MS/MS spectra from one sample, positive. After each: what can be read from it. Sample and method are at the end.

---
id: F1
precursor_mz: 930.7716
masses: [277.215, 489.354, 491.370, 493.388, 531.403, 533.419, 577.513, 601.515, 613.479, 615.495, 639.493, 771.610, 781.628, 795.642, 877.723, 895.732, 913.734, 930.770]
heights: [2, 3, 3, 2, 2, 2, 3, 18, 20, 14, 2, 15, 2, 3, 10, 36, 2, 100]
annotation: ["C18H29O2+", null, null, "C30H53O5+", "C33H55O5+", "C33H57O5+", null, "C39H69O4+", "C39H65O5+", "C39H67O5+", null, "C48H83O7+ (loss of C9H21NO)", null, null, "C57H97O6+ (loss of 2 H2O + NH3)", null, null, "C57H104NO8+ (precursor)"]
ID: Composition C57H104NO8+; not identified further. Class: Glycerolipids. (p = 0.94). Retention time: 8.6 min.

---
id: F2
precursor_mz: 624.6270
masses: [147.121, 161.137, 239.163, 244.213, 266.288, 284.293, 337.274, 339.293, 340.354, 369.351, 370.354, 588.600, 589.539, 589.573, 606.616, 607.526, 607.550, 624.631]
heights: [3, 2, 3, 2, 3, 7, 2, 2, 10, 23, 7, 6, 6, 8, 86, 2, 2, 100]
annotation: [null, null, null, null, null, "C18H38NO+", null, null, null, null, null, null, null, null, "C40H80NO2+ (loss of H2O)", null, null, "C40H82NO3+ (precursor)"]
ID: A weak lead: Cer 40:0;O2, C40H81NO3, [M+H]+. This scan alone may not settle the call. (p = 0.70). Retention time: 8.7 min.

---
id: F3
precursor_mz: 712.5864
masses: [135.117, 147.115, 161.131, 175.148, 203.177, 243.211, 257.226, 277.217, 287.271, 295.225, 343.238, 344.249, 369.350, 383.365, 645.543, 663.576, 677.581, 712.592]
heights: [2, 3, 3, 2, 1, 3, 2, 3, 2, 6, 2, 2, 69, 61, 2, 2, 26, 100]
annotation: [null, null, null, null, null, "C18H27+", null, "C18H29O2+", null, "C18H31O3+", null, null, "C27H45+", "C28H47+", null, null, null, "C45H78NO5+ (precursor)"]
ID: Ion formula probably C45H78NO5+. Another ion of the same compound would help confirm this. (p = 0.51). Retention time: 8.7 min.

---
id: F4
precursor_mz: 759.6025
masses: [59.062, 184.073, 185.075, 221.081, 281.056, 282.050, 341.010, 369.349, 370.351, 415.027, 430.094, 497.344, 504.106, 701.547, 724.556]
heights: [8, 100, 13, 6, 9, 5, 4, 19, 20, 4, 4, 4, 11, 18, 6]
annotation: [null, "C5H15NO4P+", null, "C12H13O4+", null, null, null, null, null, null, null, null, null, "C40H78O7P+ (loss of C2H6N2)", null]
ID: C42H84N2O7P+; most likely C42H83N2O7P as [M+H]+. No structure assigned. (p = 0.71). Retention time: 8.7 min.

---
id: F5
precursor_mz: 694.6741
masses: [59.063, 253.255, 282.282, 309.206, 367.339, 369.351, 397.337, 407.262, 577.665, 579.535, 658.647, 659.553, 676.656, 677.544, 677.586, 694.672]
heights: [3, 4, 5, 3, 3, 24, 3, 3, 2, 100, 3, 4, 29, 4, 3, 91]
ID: Tentative formulas, best first: C44H88NO4+ (score 0.39, explains 60%). Retention time: 8.7 min.

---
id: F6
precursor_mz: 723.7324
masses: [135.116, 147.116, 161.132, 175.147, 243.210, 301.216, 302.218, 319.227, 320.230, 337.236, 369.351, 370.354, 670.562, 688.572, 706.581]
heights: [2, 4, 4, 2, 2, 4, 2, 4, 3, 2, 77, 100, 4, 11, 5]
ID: Tentative formulas, best first: C46H95N2O3+ (score 0.54, explains 75%). The first would be C46H94N2O3 as [M+H]+. Retention time: 8.8 min.

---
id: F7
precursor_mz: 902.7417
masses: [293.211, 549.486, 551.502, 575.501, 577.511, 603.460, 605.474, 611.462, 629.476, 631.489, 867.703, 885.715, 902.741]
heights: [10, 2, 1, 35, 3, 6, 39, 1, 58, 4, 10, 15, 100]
annotation: ["C18H29O3+", null, null, "C37H67O4+", null, "C37H63O6+", "C37H65O6+", null, "C39H65O6+", "C39H67O6+", "C55H95O7+ (loss of H2O + NH3)", "C55H97O8+ (loss of NH3)", "C55H100NO8+ (precursor)"]
ID: Ion formula probably C55H100NO8+. Retention time: 8.8 min.

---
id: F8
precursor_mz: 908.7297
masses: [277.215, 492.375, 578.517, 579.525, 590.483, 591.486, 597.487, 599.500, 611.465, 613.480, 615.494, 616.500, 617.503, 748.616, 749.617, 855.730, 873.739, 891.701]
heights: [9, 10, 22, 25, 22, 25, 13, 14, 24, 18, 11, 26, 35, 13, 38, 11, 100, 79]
annotation: ["C18H29O2+", "C37H48+•", "C36H68NO4+", null, null, "C36H65NO5+•", "C39H65O4+", "C39H67O4+", "C39H63O5+", "C39H65O5+", "C39H67O5+", null, "C38H67NO5+•", null, "C45H83NO7+•", "C54H97NO6+•", null, null]
ID: Ion formula probably C57H98NO7+. Class: Glycerolipids. This scan alone may not settle the call. (p = 0.89). Retention time: 8.8 min.

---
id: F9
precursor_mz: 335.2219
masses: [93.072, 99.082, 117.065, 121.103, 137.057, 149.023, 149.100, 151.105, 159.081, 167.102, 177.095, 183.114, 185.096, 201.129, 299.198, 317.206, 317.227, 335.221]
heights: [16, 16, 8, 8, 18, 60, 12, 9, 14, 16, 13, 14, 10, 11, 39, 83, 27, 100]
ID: C20H31O4+; most likely C20H30O4 as [M+H]+. No structure assigned. Retention time: 8.8 min.

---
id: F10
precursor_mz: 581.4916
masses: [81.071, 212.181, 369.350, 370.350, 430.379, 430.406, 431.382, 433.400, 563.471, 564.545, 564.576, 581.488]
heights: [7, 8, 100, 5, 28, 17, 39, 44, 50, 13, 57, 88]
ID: Ion formula probably C37H66NaO3+. Another ion of the same compound would help confirm this. Retention time: 8.8 min.

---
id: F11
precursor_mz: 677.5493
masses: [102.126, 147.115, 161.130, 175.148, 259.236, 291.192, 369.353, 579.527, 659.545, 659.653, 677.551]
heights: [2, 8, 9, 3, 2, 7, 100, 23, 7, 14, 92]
annotation: [null, null, null, null, null, null, "C27H45+", null, null, null, "C45H73O4+ (precursor)"]
ID: Ion formula probably C45H73O4+. Class: Steroids and steroid derivatives. (p = 0.68). Retention time: 8.8 min.

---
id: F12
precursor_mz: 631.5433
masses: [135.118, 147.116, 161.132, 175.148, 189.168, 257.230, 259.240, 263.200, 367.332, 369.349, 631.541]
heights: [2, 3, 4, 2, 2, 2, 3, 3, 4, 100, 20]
annotation: [null, null, "C12H17+", null, null, null, null, null, null, "C27H45+", "C44H71O2+ (precursor)"]
ID: A weak lead: CE 17:4, C44H70O2, [M+H]+. (p = 0.93). Retention time: 8.9 min.

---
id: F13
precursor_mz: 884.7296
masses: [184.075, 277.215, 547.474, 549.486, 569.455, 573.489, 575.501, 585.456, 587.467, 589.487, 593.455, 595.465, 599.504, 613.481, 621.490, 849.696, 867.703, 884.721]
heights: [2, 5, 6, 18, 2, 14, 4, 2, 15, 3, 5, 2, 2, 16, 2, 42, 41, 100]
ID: Neutral losses: NH3 to 867.703, H2O + NH3 to 849.696. Retention time: 8.9 min.

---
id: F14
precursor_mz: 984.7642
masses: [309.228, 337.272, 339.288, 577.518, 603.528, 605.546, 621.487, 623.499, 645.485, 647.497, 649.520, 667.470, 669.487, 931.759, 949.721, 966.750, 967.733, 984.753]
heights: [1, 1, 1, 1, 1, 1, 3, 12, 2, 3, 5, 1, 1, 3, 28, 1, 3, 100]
annotation: [null, null, null, null, null, null, "C41H65O4+", "C41H67O4+", "C43H65O4+", null, "C43H69O4+", null, null, null, "C63H97O6+ (loss of H2O + NH3)", null, "C63H99O7+ (loss of NH3)", null]
ID: Ion formula probably C63H102NO7+. (p = 0.77). Retention time: 8.9 min.

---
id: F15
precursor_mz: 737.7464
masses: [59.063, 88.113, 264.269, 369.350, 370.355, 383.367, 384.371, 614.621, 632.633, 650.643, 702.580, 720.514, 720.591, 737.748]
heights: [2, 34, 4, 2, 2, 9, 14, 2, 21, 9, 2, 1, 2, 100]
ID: Small ions: 88.113 C5H14N+. Tentative formulas, best first: C47H97N2O3+ (score 0.42, explains 63%). Retention time: 9.0 min.

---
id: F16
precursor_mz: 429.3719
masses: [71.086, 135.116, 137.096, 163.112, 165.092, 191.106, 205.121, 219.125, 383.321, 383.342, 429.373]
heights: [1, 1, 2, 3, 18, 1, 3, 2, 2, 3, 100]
annotation: ["C5H11+", "C10H15+", "C9H13O+", "C11H15O+", "C10H13O2+", null, "C13H17O2+", null, null, null, "C29H49O2+ (precursor)"]
ID: Ion formula probably C29H49O2+. (p = 0.60). Retention time: 9.0 min.
Candidates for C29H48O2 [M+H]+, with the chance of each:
- Cc1c(C)c2c(c(C)c1O)CCC(C)(C=CCC(C)CCCC(C)CCCC(C)C)O2 0.26
- C=C(C)C(CCC(C)CCCC(C)C)CCC1(C)CCc2c(C)c(O)c(C)c(C)c2O1 0.03
- Cc1c(C)c2c(c(C)c1O)CCC(C)(CCCC(C)CCCC(C)CCC1CC1C)O2 0.03
- other 0.68

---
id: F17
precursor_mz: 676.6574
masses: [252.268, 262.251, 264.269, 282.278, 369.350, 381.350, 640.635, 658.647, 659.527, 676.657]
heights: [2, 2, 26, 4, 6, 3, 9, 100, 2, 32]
annotation: [null, null, "C18H34N+", "C18H36NO+", "C27H45+", null, "C44H82NO+ (loss of 2 H2O)", "C44H84NO2+ (loss of H2O)", null, "C44H86NO3+ (precursor)"]
ID: A weak lead: Cer 44:2;O2, C44H85NO3, [M+H]+. (p = 0.58). Retention time: 9.0 min.

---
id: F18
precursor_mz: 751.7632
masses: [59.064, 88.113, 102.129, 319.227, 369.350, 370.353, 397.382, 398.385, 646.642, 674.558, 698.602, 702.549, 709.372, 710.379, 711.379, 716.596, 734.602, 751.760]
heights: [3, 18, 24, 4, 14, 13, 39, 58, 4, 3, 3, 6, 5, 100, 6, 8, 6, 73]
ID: Small ions: 102.129 C6H16N+, 88.113 C5H14N+. Retention time: 9.0 min.

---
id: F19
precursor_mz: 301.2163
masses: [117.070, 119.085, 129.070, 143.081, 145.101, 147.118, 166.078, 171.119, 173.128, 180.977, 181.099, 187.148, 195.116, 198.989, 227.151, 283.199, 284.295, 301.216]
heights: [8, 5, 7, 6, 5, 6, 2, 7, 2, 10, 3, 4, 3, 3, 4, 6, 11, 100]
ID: Ion formula probably C20H29O2+. Retention time: 9.0 min.

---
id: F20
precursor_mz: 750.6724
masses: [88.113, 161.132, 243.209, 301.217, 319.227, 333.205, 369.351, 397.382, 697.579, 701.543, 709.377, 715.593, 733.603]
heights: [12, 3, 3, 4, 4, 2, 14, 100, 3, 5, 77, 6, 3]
annotation: [null, null, null, null, "C20H31O3+", null, "C27H45+", "C29H49+", null, null, null, null, null]
ID: C50H88NO3+; most likely C50H84O3 as [M+NH4]+. No structure assigned. Class: Steroids and steroid derivatives. (p = 0.86). Retention time: 9.0 min.

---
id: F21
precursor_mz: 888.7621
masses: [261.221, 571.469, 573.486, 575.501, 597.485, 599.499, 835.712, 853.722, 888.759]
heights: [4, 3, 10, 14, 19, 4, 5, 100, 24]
annotation: ["C18H29O+", null, "C37H65O4+", "C37H67O4+", null, null, "C55H95O5+ (loss of 2 H2O + NH3)", "C55H97O6+ (loss of H2O + NH3)", "C55H102NO7+ (precursor)"]
ID: C55H102NO7+; most likely C55H98O7 as [M+NH4]+. No structure assigned. Class: Glycerolipids. (p = 0.99). Retention time: 9.1 min.

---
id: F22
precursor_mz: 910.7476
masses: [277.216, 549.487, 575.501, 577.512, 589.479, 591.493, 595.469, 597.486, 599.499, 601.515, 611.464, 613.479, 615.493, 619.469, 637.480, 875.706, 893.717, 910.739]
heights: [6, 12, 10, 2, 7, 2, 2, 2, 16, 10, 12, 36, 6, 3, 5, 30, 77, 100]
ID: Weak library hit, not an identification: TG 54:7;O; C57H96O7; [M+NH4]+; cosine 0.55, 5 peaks. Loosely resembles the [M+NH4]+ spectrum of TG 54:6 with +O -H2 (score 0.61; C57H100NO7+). Retention time: 9.1 min.

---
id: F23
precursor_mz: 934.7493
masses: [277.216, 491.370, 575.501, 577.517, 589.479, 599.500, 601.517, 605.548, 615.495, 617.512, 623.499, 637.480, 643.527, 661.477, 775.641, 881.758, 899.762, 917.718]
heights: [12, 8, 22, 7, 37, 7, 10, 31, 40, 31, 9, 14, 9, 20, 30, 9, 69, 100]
annotation: ["C18H29O2+", null, null, null, null, null, null, null, null, null, "C39H68NaO4+", null, null, "C41H66NaO5+", null, "C57H101O6+ (loss of NNaO)", null, "C57H98NaO7+ (loss of NH3)"]
ID: Ion formula probably C57H101NNaO7+. Another ion of the same compound would help confirm this. (p = 0.70). Retention time: 9.1 min.

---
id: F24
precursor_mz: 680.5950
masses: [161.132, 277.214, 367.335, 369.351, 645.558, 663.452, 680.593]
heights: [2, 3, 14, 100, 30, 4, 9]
annotation: [null, null, "C27H43+", "C27H45+", "C45H73O2+ (loss of H2O + NH3)", null, "C45H78NO3+ (precursor)"]
ID: C45H78NO3+; most likely C45H74O3 as [M+NH4]+. No structure assigned. Class: Steroids and steroid derivatives. (p = 0.99). Retention time: 9.1 min.

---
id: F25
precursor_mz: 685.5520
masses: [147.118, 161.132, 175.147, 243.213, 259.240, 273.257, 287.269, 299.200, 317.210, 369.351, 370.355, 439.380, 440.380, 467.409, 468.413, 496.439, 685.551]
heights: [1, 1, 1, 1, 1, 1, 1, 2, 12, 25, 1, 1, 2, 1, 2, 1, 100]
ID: Tentatively CCCc1oc(CCCCCCCCC(=O)OC2CCC3(C)C(=CCC4C3CCC3(C)C(C(C)CCCC(C)C)CCC43)C2)c(C)c1C or a related isomer (C45H74O3, [M+Na]+). Class: Steroids and steroid derivatives. Another ion of the same compound would help confirm this. (p = 0.52). Retention time: 9.1 min.

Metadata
Organism: Rattus norvegicus
Feeding state: Fed
Method: reversed phase LC-QTOF
Genotype: low capacity runner
Treatment: caloric restriction 40%
Material: plasma
Time: 52 weeks of diet
Data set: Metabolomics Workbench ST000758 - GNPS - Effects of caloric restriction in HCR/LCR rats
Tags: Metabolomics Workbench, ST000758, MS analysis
